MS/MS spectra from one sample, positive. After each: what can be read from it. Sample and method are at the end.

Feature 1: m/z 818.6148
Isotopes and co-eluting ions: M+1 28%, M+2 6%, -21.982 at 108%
90.955:4 184.072:44[C5H15NO4P+] 185.076:9 186.076:4 818.608:100[C48H85NO7P+ (precursor)]
Identity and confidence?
Likely formula C48H84NO7P ([M+H]+, ion C48H85NO7P+). Class: Glycerophospholipids. A better scan would help confirm this. Confidence 0.77. It comes off at 13.9 min. Energy setting: 27.

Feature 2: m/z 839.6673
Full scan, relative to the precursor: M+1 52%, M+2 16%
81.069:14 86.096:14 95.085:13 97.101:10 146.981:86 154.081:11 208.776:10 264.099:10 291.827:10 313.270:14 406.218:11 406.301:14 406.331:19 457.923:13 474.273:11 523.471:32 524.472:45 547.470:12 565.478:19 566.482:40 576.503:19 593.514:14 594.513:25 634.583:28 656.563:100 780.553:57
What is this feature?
Small ions: 97.101 C7H13+, 86.096 C5H12N+. It comes off at 13.9 min. Energy setting: 27.

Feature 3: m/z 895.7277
95.085:1[C7H11+] 319.222:9 320.225:3 321.239:2 577.510:1 597.480:1 598.483:1 599.491:1 613.476:4 614.480:2 615.486:4[C37H68NaO5+] 637.477:1[C39H66NaO5+] 638.480:3 639.488:8[C39H68NaO5+] 895.725:100[C55H100NaO7+ (precursor)]
What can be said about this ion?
Ion formula probably C55H100NaO7+. It comes off at 13.9 min. Energy setting: 27.

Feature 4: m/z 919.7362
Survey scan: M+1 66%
95.085:1[C7H11+] 317.207:1 319.222:12 321.238:2 601.515:3 602.519:2 603.530:1 604.533:2 619.517:1[C37H72NaO5+] 620.521:1 621.481:1 623.497:2 637.476:10 639.492:15 919.730:100[C57H100NaO7+ (precursor)]
What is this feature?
Ion formula probably C57H100NaO7+. It comes off at 13.9 min. Energy setting: 27.

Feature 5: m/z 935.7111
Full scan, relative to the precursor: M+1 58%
81.070:3[C6H9+] 90.127:3 95.085:4[C7H11+] 103.966:4 105.082:3 192.221:3 201.197:3 242.990:3 244.116:3 266.254:3 296.230:3 300.081:4 315.875:3 340.292:4 406.654:4 485.940:4 604.538:4 606.551:8 618.516:5 633.510:3[C39H69O6+] 634.511:5 636.525:6 695.200:4 786.825:4 817.613:4 867.704:13 900.773:4 935.701:100[C57H100KO7+ (precursor)]
Annotation?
Ion formula probably C57H100KO7+. It comes off at 13.9 min. Energy setting: 27.

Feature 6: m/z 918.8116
81.070:17[C6H9+] 83.085:8[C6H11+] 93.069:7[C7H9+] 95.085:19[C7H11+] 97.101:9[C7H13+] 109.101:14[C8H13+] 121.101:12[C9H13+] 123.116:9[C9H15+] 135.116:11[C10H15+] 149.132:8[C11H17+] 263.236:9[C18H31O+] 265.251:10[C18H33O+] 319.222:8[C20H31O3+] 339.287:13[C21H39O3+] 599.499:11 601.515:100[C39H69O4+] 602.518:29 603.528:96[C39H71O4+] 604.530:16 605.536:17[C35H73O7+] 617.507:12[C39H69O5+] 618.513:39[C38H68NO5+] 619.518:52 620.527:28[C38H70NO5+] 621.531:28 637.477:8 638.481:15 883.767:10[C57H103O6+]
Best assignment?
Ion formula probably C57H108NO7+. Class: Glycerolipids. Confidence 0.88. The spectrum may be mixed. It comes off at 13.8 min. Energy setting: 27.

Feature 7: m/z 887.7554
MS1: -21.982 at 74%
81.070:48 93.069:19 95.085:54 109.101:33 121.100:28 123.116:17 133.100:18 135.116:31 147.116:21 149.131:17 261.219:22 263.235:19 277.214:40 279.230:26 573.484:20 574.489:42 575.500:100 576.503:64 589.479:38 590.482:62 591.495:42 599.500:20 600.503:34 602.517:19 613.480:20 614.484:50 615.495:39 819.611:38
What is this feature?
Ion formula probably C55H100NO7+. It comes off at 13.8 min. Energy setting: 27.

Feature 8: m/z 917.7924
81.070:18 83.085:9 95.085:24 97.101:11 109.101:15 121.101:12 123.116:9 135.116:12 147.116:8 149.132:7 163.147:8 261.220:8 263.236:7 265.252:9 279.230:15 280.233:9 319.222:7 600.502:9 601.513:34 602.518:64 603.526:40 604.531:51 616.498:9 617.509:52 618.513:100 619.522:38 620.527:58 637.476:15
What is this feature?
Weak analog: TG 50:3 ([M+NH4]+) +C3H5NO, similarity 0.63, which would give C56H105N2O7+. Small ions: 97.101 C7H13+, 83.085 C6H11+. It comes off at 13.9 min. Energy setting: 27.

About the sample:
Organism or sample type: Helicoverpa armigera
MS platform: Thermo Fusion Tribrid Orbitrap
Study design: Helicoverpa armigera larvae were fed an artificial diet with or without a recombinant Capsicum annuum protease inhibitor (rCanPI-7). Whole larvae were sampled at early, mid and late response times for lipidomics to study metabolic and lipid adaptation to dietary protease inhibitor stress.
Sample metadata: treatment: artificial diet (control); medium: artificial diet; material: whole larvae; method: positive mode; time: mid response (12-24 h)
Data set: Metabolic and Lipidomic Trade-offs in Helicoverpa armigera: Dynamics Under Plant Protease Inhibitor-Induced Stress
